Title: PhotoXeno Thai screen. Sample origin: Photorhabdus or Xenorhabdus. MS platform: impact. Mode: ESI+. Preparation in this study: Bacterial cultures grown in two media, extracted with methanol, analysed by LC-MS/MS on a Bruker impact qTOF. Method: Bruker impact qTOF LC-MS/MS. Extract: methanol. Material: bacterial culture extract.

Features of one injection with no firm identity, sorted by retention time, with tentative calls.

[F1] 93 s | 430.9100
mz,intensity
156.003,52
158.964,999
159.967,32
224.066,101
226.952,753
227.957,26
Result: Likely salt cluster ion: C6O6F9Na4+.

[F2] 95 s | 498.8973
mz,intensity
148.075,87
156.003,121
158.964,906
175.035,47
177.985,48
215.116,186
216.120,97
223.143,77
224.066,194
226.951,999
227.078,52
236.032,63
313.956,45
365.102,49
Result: Likely inorganic or metal-containing ion. A better scan would help confirm this.

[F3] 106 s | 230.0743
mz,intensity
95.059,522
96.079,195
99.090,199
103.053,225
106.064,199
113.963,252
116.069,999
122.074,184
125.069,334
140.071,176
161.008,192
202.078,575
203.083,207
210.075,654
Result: Precursor loses CO to 202.078. By mass alone: 116.069 C5H10NO2+, 99.090 C5H11N2+.

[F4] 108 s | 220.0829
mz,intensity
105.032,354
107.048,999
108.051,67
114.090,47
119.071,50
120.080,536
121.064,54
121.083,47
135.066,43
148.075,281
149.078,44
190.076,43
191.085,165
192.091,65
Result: Unknown.

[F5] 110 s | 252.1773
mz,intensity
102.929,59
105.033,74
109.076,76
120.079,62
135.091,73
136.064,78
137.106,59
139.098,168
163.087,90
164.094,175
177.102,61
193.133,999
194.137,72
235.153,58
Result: No confident match or formula.

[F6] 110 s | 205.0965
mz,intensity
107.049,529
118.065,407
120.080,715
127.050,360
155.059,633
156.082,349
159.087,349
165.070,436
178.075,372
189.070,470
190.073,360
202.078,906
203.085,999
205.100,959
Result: Precursor loses C6H6 to 127.050.

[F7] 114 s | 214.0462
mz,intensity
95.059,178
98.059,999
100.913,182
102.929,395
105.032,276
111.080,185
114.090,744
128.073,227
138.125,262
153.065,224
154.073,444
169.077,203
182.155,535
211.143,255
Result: The ion is C10H9NNaO3+. Another ion of the same compound would help confirm this. Much of the strong signal is not assigned to this ion.

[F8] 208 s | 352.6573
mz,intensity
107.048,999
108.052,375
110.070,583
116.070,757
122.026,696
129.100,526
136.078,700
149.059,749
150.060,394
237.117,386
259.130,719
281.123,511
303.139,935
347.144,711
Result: By mass alone: 116.070 C5H10NO2+.
